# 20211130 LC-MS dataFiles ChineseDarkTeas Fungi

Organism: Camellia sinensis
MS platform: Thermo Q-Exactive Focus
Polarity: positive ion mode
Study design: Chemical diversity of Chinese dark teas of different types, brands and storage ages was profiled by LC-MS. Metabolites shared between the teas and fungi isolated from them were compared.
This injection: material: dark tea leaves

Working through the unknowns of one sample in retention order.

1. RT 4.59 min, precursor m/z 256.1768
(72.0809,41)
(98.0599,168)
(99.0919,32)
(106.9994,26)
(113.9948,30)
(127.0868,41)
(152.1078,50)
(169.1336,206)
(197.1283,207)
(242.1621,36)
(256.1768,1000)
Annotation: Main product ions: 197.1283 C10H17N2O2+, 169.1336 C9H17N2O+, 152.1078 C9H14NO+, 98.0599 C5H8NO+. Ion C11H22N5O2+, likely [M+H]+ of C11H21N5O2; structure open. Likely class: Carboxylic acids and derivatives. (p = 0.89).
Ranked candidates for C11H21N5O2 [M+H]+: 0.17 CC(C)C1NC(=O)C(CCCNC(=N)N)NC1=O (in silico); 0.83 none of these

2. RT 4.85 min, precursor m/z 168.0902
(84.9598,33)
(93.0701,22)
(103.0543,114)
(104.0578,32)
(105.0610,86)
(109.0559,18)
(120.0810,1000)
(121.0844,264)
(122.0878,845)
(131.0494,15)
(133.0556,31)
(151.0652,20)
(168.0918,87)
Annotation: Low-mass fragments fit 120.0810 C8H10N+, 103.0543 C8H7+. Often a marker: 120.0810 (phenylalanine immonium); isomers are possible.

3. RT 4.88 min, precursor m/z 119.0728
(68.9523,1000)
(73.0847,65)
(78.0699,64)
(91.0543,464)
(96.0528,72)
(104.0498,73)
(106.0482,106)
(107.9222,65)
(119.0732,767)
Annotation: Low-mass fragments fit 104.0498 C7H6N+, 91.0543 C7H7+. Often a marker: 91.0543 (benzyl or tropylium); isomers are possible.

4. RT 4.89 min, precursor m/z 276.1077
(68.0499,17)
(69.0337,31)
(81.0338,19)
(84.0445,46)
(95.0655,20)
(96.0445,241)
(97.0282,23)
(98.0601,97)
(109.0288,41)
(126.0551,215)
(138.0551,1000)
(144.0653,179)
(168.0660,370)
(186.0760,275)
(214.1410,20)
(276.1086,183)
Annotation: Peaks explained: 186.0760 C8H12NO4+, 168.0660 C8H10NO3+, 138.0551 C7H8NO2+. Likely N-Acetylmuramic Acid, CC(=O)NC1C(O)OC(CO)C(O)C1OC(C)C(=O)O or a close isomer (C11H19NO8, [M+H-H2O]+). Likely class: Organooxygen compounds. (p = 0.82).
Ranked candidates: 0.44 N-Acetylmuramic Acid, CC(=O)NC1C(O)OC(CO)C(O)C1OC(C)C(=O)O as [M+H-H2O]+; 0.13 CC(O)=NC1C2OCC(O2)C(O)C1OC(C)C(=O)O as [M+H]+; 0.43 none of these

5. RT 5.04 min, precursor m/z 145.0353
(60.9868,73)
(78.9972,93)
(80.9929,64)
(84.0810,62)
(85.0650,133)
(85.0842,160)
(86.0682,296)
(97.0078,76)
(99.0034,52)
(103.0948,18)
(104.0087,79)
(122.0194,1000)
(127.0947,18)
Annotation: No annotation.

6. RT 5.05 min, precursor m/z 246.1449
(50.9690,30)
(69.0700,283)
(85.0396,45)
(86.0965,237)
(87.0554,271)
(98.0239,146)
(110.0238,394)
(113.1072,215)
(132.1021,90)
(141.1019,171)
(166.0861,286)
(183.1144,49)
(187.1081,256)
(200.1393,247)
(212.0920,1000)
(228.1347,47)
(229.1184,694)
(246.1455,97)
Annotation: Fragment formulas: 229.1184 C10H17N2O4+, 166.0861 C9H12NO2+, 110.0238 C5H4NO2+, 69.0700 C5H9+. Ion C10H20N3O4+, likely [M+H]+ of C10H19N3O4; structure open. Likely class: Carboxylic acids and derivatives. (p = 0.99).
Ranked candidates for C10H19N3O4 [M+H]+: 0.18 Asparaginyl-Isoleucine, CCC(C)C(NC(=O)C(N)CC(N)=O)C(=O)O; 0.04 Asn-Leu, CC(C)CC(NC(=O)C(N)CC(N)=O)C(=O)O; 0.78 none of these

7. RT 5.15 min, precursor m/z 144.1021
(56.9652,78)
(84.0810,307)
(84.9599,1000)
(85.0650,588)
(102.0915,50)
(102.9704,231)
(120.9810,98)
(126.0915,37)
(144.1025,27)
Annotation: Ion formula C7H14NO2+; adduct and structure open. This scan alone may not settle the call. Some main peaks are unassigned, so the spectrum may be mixed.

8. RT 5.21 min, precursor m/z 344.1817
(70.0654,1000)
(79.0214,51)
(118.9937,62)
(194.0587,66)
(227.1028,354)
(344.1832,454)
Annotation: Tentative formulas, best first: C15H26N3O6+, score 0.60. Top candidate: [M+H]+ of C15H25N3O6. Assuming C15H26N3O6+: assigned ions: 227.1028 C10H15N2O4+, 70.0654 C4H8N+.

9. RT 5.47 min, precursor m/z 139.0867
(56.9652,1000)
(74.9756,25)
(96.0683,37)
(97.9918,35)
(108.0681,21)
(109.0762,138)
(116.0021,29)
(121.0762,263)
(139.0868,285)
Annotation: Assigned ions: 121.0762 C7H9N2+, 109.0762 C6H9N2+. Ion formula C7H11N2O+; adduct and structure open. Some main peaks are unassigned, so the spectrum may be mixed.

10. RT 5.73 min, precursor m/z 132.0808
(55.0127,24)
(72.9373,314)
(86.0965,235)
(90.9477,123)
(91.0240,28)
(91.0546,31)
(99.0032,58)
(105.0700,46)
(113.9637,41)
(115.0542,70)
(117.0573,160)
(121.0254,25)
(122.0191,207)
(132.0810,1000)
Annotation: Peaks explained: 115.0542 C9H7+, 105.0700 C8H9+, 91.0546 C7H7+. Ion formula C9H10N+; adduct and structure open.

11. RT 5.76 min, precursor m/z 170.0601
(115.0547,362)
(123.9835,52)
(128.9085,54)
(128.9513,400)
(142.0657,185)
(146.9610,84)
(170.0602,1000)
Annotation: Fragment formulas: 142.0657 C10H8N+, 115.0547 C9H7+. [M+H-H2O]+ of C11H9NO2; best candidate, uncertain: Indoleacrylic acid, O=C(O)C=Cc1c[nH]c2ccccc12.

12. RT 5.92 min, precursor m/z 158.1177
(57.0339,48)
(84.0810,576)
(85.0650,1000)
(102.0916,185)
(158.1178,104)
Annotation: Peaks explained: 85.0650 C5H9O+, 84.0810 C5H10N+. [M+H]+ of C8H15NO2; best candidate, uncertain: N-(4-oxopentyl)propanamide, CCC(=O)NCCCC(C)=O. (p = 0.69).
Ranked candidates for C8H15NO2 [M+H]+: 0.69 N-(4-oxopentyl)propanamide, CCC(=O)NCCCC(C)=O; 0.31 none of these

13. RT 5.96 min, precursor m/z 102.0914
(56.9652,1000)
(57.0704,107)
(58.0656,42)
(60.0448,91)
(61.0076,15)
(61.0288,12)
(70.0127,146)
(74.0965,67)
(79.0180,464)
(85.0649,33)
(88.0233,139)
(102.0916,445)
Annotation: Ion formula C5H12NO+; adduct and structure open. Possibly formed in the source. Some main peaks are unassigned, so the spectrum may be mixed.

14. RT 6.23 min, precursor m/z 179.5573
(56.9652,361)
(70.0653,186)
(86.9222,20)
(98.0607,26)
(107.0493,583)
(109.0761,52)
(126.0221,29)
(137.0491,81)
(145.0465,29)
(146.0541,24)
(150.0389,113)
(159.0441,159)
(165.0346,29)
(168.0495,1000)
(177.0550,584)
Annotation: Not annotated.

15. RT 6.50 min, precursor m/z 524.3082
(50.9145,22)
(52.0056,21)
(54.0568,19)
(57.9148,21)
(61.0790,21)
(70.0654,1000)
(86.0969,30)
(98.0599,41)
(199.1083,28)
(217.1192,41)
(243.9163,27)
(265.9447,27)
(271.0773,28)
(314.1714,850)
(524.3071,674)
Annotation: Tentative composition C25H42N5O7+. This spectrum alone may not be enough to confirm it. (p = 0.76)

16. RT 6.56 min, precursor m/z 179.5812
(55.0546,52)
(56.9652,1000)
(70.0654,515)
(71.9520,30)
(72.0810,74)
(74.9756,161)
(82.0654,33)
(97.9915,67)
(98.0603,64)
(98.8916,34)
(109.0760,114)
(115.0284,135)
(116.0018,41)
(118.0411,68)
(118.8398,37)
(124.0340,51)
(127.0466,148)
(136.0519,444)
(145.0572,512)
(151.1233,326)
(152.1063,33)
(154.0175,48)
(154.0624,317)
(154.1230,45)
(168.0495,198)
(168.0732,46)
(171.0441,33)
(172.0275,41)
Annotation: Unknown.

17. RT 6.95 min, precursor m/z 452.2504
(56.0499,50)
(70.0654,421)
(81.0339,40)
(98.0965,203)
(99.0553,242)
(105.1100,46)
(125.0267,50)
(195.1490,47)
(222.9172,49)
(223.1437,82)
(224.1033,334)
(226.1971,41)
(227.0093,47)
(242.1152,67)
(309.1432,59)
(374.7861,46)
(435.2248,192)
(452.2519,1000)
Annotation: Ion C21H34N5O6+, likely [M+H]+ of C21H33N5O6; structure open. This scan alone may not settle the call. (p = 0.90)

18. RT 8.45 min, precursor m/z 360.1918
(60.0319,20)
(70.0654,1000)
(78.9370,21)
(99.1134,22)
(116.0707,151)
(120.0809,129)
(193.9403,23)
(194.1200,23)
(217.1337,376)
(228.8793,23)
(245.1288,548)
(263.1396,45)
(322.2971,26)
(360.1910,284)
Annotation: Peaks explained: 263.1396 C14H19N2O3+, 245.1288 C14H17N2O2+, 217.1337 C13H17N2O+, 120.0809 C8H10N+, 116.0707 C5H10NO2+, 70.0654 C4H8N+. Likely Pro-Phe-Pro, O=C(NC(Cc1ccccc1)C(=O)N1CCCC1C(=O)O)C1CCCN1 or a close isomer (C19H25N3O4, [M+H]+). (p = 0.75).
Ranked candidates for C19H25N3O4 [M+H]+: 0.75 Pro-Phe-Pro, O=C(NC(Cc1ccccc1)C(=O)N1CCCC1C(=O)O)C1CCCN1; 0.05 Phe-Pro-Pro, NC(Cc1ccccc1)C(=O)N1CCCC1C(=O)N1CCCC1C(=O)O; 0.20 none of these

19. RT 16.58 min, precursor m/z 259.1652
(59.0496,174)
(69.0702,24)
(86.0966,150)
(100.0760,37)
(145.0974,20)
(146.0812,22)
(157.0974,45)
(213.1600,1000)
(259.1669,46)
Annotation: Peaks explained: 213.1600 C11H21N2O2+, 157.0974 C7H13N2O2+, 86.0966 C5H12N+, 59.0496 C3H7O+. Tentatively CC(C)CC(=NO)C(=O)NC(CC(C)C)C(=O)O or a related isomer (C12H22N2O4, [M+H]+). Likely class: Carboxylic acids and derivatives. (p = 0.59).
Ranked candidates for C12H22N2O4 [M+H]+: 0.59 CC(C)CC(=NO)C(=O)NC(CC(C)C)C(=O)O; 0.04 CCC(C)C(NC(=O)C(CC(C)C)=NO)C(=O)O (in silico); 0.37 none of these
